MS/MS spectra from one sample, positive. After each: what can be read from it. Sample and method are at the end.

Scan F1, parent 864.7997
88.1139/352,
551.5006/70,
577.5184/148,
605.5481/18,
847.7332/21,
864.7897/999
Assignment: Best ion formula, uncertain: C54H106NO6+. This scan alone may not settle the call. RT 603 s.

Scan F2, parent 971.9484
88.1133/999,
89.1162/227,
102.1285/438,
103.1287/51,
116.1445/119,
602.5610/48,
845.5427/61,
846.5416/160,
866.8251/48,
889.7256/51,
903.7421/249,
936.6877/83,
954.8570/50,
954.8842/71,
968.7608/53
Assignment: Fragments with one fitting formula: 116.1445 C7H18N+, 102.1285 C6H16N+. No confident formula. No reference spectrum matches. RT 615 s.

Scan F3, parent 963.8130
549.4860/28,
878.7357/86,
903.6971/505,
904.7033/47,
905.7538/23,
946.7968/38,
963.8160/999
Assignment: Best ion formula, uncertain: C62H108NO6+. The selected precursor is its M+1 isotope peak. RT 617 s.

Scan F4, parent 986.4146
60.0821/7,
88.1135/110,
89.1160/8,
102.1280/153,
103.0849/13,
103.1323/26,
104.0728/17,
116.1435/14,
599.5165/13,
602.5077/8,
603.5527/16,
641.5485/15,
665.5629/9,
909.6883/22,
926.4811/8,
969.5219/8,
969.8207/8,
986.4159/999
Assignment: Fragments with one fitting formula: 116.1435 C7H18N+, 102.1280 C6H16N+. No confident formula. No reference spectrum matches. RT 628 s.

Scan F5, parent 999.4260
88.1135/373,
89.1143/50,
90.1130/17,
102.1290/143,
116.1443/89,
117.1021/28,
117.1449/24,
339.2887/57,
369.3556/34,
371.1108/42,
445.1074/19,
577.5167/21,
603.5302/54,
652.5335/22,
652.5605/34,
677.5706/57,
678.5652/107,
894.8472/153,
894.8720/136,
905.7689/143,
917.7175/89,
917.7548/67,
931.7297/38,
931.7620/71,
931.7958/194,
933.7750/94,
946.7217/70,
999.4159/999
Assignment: Fragments with one fitting formula: 117.1021 C5H13N2O+, 116.1443 C7H18N+. No confident formula. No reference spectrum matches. RT 628 s.

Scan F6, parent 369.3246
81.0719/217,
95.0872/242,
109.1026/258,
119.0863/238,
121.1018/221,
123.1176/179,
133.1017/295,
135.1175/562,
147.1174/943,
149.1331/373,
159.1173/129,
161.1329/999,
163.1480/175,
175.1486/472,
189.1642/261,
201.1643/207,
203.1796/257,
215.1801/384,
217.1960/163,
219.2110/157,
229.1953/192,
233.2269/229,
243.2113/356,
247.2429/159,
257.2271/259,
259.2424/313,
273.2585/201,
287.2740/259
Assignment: Fragments with one fitting formula: 163.1480 C12H19+, 161.1329 C12H17+, 159.1173 C12H15+, 149.1331 C11H17+, 147.1174 C11H15+, 135.1175 C10H15+, 133.1017 C10H13+, 123.1176 C9H15+, 121.1018 C9H13+, 119.0863 C9H11+. Candidate ion formulas, none certain: C25H41N2+ (88% of fragment height). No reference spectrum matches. RT 628 s.

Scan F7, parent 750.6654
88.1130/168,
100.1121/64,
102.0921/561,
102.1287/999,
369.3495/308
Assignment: Fragments with one fitting formula: 102.1287 C6H16N+, 102.0921 C5H12NO+, 100.1121 C6H14N+, 88.1130 C5H14N+. No confident formula. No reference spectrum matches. RT 640 s.

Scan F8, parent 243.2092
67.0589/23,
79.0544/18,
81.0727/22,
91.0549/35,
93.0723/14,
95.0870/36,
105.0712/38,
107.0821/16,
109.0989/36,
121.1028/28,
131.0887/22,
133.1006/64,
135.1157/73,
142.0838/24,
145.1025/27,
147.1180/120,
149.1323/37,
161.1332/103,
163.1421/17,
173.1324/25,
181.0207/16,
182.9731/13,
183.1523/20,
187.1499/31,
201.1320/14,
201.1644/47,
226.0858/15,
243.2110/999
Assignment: Best ion formula, uncertain: C18H27+. This scan alone may not settle the call. RT 641 s.

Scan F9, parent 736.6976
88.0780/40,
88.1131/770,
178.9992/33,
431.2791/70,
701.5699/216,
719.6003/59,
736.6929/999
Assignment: Best ion formula, uncertain: C50H90NO2+. Likely class: Steroids and steroid derivatives. This scan alone may not settle the call. Confidence 0.90. RT 643 s.

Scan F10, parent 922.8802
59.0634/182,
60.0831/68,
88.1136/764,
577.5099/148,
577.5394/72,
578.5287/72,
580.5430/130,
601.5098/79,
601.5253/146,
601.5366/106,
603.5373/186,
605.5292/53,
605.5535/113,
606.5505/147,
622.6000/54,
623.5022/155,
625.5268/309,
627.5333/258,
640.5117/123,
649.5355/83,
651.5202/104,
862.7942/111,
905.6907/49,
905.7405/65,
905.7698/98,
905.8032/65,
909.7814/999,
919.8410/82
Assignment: Best ion formula, uncertain: C58H116NO6+. This scan alone may not settle the call. RT 648 s.

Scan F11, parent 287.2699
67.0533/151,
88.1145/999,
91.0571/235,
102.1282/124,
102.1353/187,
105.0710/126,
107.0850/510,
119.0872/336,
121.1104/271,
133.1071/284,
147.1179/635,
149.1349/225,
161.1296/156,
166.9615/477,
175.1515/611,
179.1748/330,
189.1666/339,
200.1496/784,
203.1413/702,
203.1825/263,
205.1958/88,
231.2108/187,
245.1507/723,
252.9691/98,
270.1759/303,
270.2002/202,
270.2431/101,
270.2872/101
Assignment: Mass differences fit NH3 to 270.2431. Fragments with one fitting formula: 102.1282 C6H16N+. No confident formula. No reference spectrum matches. RT 656 s.

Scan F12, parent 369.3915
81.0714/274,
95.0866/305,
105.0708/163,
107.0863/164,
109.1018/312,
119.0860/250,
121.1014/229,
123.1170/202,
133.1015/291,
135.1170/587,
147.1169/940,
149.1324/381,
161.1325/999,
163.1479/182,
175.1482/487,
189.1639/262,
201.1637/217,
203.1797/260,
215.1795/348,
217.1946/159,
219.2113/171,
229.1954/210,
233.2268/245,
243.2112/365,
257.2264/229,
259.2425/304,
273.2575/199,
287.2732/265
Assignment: Fragments with one fitting formula: 163.1479 C12H19+, 161.1325 C12H17+, 149.1324 C11H17+, 147.1169 C11H15+, 135.1170 C10H15+, 133.1015 C10H13+, 123.1170 C9H15+, 121.1014 C9H13+, 119.0860 C9H11+, 109.1018 C8H13+, 107.0863 C8H11+, 105.0708 C8H9+, 95.0866 C7H11+. No confident formula. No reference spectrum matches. RT 656 s.

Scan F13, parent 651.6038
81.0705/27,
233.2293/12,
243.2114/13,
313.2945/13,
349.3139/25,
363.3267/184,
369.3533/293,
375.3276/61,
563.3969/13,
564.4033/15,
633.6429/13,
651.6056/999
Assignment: A weak lead: CE 18:1, C45H78O2, [M+H]+. Confidence 0.59. RT 657 s.
Assigned peaks: 81.0705 C6H9+ | 243.2114 C18H27+ | 363.3267 C24H43O2+ | 369.3533 C27H45+ | 375.3276 C25H43O2+ | 651.6056 C45H79O2+ precursor

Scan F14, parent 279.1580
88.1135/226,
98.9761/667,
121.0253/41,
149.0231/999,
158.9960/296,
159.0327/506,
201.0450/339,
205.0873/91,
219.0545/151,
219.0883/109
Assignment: Likely calcium adduct ion: CaC10H27N2O4+. Confidence 0.73. RT 661 s.

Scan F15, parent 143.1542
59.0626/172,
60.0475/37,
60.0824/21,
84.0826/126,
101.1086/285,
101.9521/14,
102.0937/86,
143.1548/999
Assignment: Best ion formula, uncertain: C8H19N2+. This scan alone may not settle the call. RT 666 s.

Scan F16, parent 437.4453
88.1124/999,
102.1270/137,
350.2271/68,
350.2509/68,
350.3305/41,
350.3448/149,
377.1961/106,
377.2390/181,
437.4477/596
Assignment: Fragments with one fitting formula: 102.1270 C6H16N+, 88.1124 C5H14N+. Candidate ion formulas, none certain: C28H57N2O+ (43% of fragment height). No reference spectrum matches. RT 670 s.

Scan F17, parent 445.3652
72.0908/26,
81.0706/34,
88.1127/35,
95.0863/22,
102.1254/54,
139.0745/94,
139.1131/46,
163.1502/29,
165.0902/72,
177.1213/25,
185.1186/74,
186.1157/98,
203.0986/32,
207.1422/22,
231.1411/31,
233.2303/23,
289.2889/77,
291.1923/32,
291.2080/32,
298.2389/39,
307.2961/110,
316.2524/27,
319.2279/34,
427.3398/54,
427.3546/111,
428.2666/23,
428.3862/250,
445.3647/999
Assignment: Ion formula C29H49O3+; adduct and structure open. This scan alone may not settle the call. RT 670 s.

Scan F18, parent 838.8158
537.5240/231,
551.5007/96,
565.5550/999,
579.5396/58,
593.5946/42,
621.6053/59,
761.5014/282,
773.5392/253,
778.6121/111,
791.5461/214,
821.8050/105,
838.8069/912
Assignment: No confident formula. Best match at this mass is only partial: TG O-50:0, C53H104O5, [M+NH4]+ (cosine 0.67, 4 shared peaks). RT 670 s.

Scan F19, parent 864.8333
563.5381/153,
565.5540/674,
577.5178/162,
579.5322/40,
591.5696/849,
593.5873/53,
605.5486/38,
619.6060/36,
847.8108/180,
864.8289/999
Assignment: Mass differences fit NH3 to 847.8108. No confident formula. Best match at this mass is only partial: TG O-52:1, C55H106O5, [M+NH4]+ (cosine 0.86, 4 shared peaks). RT 671 s.

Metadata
Run type: pooled QC
Method: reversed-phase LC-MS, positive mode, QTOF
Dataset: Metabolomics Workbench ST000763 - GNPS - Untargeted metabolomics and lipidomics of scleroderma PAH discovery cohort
